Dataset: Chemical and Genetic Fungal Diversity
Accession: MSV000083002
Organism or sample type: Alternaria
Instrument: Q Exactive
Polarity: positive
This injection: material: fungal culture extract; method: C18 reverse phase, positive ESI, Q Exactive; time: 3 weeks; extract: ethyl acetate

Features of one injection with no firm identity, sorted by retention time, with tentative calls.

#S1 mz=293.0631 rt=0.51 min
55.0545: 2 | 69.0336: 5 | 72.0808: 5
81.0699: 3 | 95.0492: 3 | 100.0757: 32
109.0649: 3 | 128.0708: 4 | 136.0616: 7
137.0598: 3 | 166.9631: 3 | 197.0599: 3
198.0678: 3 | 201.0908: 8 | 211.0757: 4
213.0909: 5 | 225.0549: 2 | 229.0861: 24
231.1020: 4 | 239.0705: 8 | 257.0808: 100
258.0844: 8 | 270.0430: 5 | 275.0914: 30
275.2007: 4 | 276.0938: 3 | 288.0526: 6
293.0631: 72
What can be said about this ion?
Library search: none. Formula: undetermined. By mass alone: 136.0616 C5H6N5+, 100.0757 C5H10NO+, 72.0808 C4H10N+, 69.0336 C4H5O+.

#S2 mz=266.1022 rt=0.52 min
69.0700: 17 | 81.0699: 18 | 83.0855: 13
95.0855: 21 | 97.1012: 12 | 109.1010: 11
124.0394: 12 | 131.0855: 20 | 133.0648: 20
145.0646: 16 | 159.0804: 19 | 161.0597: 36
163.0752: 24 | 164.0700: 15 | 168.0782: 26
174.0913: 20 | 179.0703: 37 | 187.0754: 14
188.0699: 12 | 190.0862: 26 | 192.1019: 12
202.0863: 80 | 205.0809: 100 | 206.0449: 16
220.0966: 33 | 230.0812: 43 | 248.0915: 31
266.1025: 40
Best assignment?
Ion formula C13H16NO5+; adduct and structure open.
Peak formulas, by exact mass: 266.1025 precursor; 248.0915 C13H14NO4+ loss of H2O; 230.0812 C13H12NO3+ loss of 2 H2O; 220.0966 C12H14NO3+ loss of CH2O2; 206.0449 C10H8NO4+ loss of C3H8O; 202.0863 C12H12NO2+ loss of CH2O2 + H2O; 192.1019 C11H14NO2+ loss of C2H2O3; 190.0862 C11H12NO2+ loss of C2H4O3; 188.0699 C11H10NO2+ loss of C2H6O3; 187.0754 C12H11O2+ loss of CH5NO3; 179.0703 C10H11O3+ loss of C3H5NO2; 174.0913 C11H12NO+ loss of C2H4O4; 168.0782 C9H12O3+•; 164.0700 C9H10NO2+; 163.0752 C10H11O2+; 161.0597 C10H9O2+; 159.0804 C11H11O+; 145.0646 C10H9O+; 133.0648 C9H9O+; 131.0855 C10H11+; 124.0394 C6H6NO2+; 109.1010 C8H13+; 97.1012 C7H13+; 95.0855 C7H11+; 83.0855 C6H11+; 81.0699 C6H9+; 69.0700 C5H9+

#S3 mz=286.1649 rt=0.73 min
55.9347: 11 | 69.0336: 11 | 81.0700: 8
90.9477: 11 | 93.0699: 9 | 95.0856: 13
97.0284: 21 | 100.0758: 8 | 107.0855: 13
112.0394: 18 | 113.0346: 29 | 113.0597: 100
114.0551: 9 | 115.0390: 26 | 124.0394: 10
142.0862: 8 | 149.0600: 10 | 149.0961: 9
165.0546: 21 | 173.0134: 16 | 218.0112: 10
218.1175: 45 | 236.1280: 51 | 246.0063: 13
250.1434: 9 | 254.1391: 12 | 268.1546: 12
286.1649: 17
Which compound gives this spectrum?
C14H24NO5+; most likely C14H23NO5 as [M+H]+. No structure assigned.
Peak formulas, by exact mass: 286.1649 precursor; 268.1546 C14H22NO4+ loss of H2O; 254.1391 C13H20NO4+ loss of CH4O; 250.1434 C14H20NO3+ loss of 2 H2O; 236.1280 C13H18NO3+ loss of CH6O2; 218.1175 C13H16NO2+ loss of CH8O3; 149.0961 C10H13O+; 149.0600 C9H9O2+; 142.0862 C7H12NO2+; 124.0394 C6H6NO2+; 115.0390 C5H7O3+; 114.0551 C5H8NO2+; 113.0597 C6H9O2+; 112.0394 C5H6NO2+; 107.0855 C8H11+; 100.0758 C5H10NO+; 97.0284 C5H5O2+; 95.0856 C7H11+; 93.0699 C7H9+; 81.0700 C6H9+; 69.0336 C4H5O+
